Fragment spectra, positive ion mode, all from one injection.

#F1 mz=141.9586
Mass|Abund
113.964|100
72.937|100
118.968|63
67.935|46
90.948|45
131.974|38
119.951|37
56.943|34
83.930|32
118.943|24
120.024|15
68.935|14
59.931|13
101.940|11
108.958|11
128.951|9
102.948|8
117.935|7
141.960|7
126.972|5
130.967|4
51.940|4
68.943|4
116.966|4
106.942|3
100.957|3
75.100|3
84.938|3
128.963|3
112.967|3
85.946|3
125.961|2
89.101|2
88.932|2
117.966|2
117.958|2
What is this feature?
Reads as inorganic or metal-containing ion. RT = 2 s

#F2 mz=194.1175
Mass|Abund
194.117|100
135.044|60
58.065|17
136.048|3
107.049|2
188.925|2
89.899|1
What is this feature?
Tentatively (4-carboxyphenyl)methyl-trimethylazanium, C[N+](C)(C)Cc1ccc(C(=O)O)cc1 (C11H16NO2, [M]+). RT = 3 s.
Ranked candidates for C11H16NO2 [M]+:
  (4-carboxyphenyl)methyl-trimethylazanium, C[N+](C)(C)Cc1ccc(C(=O)O)cc1 0.58
  (3-carboxyphenyl)methyl-trimethylazanium, C[N+](C)(C)Cc1cccc(C(=O)O)c1 0.06
  other 0.36
Assigned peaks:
  m/z 58.065 C3H8N+
  m/z 107.049 C7H7O+ loss of C4H9NO
  m/z 135.044 C8H7O2+ loss of C3H9N
  m/z 194.117 C11H16NO2+ (precursor)

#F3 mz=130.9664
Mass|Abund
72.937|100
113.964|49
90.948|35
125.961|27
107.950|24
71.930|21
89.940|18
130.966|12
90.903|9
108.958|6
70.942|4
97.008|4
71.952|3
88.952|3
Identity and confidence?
Reads as inorganic or metal-containing ion. RT = 4 s

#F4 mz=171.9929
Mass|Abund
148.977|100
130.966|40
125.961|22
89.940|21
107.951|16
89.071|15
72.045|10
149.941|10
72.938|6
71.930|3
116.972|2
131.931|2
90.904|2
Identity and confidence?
Reads as inorganic or metal-containing ion. RT = 4 s

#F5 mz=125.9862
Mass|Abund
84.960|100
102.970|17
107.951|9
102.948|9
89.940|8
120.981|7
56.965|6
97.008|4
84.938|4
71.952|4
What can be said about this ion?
Reads as inorganic or metal-containing ion. RT = 5 s

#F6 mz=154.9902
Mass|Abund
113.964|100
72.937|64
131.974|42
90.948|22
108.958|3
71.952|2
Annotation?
Reads as inorganic or metal-containing ion. RT = 6 s

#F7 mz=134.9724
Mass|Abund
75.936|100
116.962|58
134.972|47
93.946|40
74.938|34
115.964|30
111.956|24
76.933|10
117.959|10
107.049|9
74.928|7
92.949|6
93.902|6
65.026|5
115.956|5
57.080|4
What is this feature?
Reads as inorganic or metal-containing ion. RT = 15 s

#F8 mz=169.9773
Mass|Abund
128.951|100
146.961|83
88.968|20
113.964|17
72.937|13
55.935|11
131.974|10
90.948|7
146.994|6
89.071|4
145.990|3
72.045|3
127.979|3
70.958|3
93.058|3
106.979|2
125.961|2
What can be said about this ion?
Reads as inorganic or metal-containing ion. RT = 16 s

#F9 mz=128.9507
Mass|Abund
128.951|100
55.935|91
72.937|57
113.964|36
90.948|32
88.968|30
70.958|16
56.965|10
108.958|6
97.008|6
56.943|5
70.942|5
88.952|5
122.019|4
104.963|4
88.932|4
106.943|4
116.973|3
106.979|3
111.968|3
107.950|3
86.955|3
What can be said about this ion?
Reads as inorganic or metal-containing ion. RT = 17 s

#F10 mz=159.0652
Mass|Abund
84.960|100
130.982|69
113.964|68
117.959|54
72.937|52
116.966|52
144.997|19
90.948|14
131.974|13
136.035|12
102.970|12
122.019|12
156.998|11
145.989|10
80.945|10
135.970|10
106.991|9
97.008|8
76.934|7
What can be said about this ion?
Reads as inorganic or metal-containing ion. This scan alone may not settle the call. RT = 17 s

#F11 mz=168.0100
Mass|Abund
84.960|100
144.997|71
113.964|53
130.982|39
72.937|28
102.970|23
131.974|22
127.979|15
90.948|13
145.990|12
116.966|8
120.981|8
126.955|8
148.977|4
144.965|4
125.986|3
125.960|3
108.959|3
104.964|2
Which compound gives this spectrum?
Reads as inorganic or metal-containing ion. RT = 18 s

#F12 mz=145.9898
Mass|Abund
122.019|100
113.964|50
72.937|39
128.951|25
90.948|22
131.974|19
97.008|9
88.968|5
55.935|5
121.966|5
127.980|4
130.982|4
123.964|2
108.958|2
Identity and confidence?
Reads as inorganic or metal-containing ion. RT = 18 s

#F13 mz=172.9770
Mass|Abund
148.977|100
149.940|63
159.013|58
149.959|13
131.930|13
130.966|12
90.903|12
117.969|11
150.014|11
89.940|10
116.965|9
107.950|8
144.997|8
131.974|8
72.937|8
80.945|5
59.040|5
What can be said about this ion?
Reads as inorganic or metal-containing ion. RT = 19 s

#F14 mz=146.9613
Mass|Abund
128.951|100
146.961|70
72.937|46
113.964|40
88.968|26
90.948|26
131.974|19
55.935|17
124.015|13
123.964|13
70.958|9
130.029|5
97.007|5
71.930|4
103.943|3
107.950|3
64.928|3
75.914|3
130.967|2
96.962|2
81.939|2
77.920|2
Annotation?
Reads as inorganic or metal-containing ion. RT = 20 s

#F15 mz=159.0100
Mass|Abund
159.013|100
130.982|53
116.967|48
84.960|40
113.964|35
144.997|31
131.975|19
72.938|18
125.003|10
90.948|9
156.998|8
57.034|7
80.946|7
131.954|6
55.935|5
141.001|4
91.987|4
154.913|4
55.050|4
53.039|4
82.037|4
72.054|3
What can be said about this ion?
Reads as inorganic or metal-containing ion. RT = 20 s

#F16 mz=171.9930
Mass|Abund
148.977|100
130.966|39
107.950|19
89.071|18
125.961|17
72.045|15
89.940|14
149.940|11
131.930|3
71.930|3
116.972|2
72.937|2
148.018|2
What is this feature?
Reads as inorganic or metal-containing ion. RT = 26 s

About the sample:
MS platform: Q Exactive
Study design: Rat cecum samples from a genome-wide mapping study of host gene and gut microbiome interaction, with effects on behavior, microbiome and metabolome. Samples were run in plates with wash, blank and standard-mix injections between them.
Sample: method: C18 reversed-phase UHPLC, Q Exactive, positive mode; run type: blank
Study: SEED - Rat Cecum
